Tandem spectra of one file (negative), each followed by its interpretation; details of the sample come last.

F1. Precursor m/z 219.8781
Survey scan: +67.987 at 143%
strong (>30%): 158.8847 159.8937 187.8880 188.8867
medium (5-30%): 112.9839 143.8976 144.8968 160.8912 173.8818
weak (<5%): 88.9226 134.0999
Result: Reads as inorganic or metal-containing ion. It comes off at 1724 s. CE 21.5.

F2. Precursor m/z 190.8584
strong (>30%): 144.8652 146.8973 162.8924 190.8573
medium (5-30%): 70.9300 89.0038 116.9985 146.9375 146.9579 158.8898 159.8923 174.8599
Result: Reads as inorganic or metal-containing ion. The spectrum may be mixed. It comes off at 1724 s. CE 21.5.

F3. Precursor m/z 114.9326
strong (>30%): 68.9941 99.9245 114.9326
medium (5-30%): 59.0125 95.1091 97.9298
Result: Reads as inorganic or metal-containing ion. This scan alone may not settle the call. The spectrum may be mixed. It comes off at 1724 s. CE 21.5.

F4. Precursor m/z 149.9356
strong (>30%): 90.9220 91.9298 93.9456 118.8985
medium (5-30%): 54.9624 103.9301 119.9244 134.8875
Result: Reads as inorganic or metal-containing ion. It comes off at 1725 s. CE 21.5.

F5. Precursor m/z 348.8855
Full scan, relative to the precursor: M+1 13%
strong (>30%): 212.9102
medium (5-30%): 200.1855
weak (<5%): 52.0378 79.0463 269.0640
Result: Reads as inorganic or metal-containing ion. This scan alone may not settle the call. It comes off at 1725 s. CE 21.5.

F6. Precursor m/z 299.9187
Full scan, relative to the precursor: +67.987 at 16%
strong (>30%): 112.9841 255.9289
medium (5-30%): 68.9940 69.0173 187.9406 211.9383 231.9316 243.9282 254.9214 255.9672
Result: Reads as inorganic or metal-containing ion. It comes off at 1725 s. CE 21.5.

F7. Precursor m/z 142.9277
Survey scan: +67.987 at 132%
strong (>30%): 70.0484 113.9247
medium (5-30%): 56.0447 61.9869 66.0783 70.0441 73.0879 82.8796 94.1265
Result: Reads as inorganic or metal-containing ion. This scan alone may not settle the call. It comes off at 1725 s. CE 21.5.

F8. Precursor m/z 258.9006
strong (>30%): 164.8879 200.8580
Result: Reads as inorganic or metal-containing ion. This scan alone may not settle the call. The spectrum may be mixed. It comes off at 1725 s. CE 21.5.

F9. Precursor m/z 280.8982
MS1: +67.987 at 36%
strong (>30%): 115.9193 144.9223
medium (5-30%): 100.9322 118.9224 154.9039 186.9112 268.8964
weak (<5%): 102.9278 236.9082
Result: Reads as inorganic or metal-containing ion. It comes off at 1726 s. CE 21.5.

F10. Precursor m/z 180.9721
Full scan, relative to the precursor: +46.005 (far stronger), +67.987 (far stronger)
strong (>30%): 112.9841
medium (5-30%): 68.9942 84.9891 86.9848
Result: Reads as inorganic or metal-containing ion. It comes off at 1726 s. CE 21.5.

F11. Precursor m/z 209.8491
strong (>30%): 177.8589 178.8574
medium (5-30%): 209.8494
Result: Reads as inorganic or metal-containing ion. It comes off at 1726 s. CE 21.5.

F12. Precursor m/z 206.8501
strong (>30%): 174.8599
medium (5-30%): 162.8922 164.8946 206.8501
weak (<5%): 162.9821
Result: Reads as inorganic or metal-containing ion. It comes off at 1726 s. CE 21.5.

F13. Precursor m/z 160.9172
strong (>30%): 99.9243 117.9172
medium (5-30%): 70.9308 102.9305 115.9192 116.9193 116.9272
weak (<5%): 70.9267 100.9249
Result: Reads as inorganic or metal-containing ion. The spectrum may be mixed. It comes off at 1726 s. CE 21.5.

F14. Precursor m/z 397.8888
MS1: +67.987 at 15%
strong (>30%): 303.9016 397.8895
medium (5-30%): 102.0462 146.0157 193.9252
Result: Reads as inorganic or metal-containing ion. This scan alone may not settle the call. It comes off at 1726 s. CE 21.5.

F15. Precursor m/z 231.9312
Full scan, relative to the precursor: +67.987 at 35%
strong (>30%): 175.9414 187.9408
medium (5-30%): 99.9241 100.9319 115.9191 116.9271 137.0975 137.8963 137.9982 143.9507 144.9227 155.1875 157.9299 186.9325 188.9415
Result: Reads as inorganic or metal-containing ion. It comes off at 1727 s. CE 21.5.

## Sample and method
Organism: Solanum lycopersicum
Mass spectrometer: Thermo Q Exactive Plus Orbitrap
This injection: strain: Moneymaker; treatment: hypoxia (48 h waterlogging); material: roots; method: C30 reversed phase, negative mode; extract: isopropanol/chloroform/methanol lipid extraction; chromatography: Reversed phase; Thermo Accucore C30 (150 x 2.1mm,2.6um)
Project: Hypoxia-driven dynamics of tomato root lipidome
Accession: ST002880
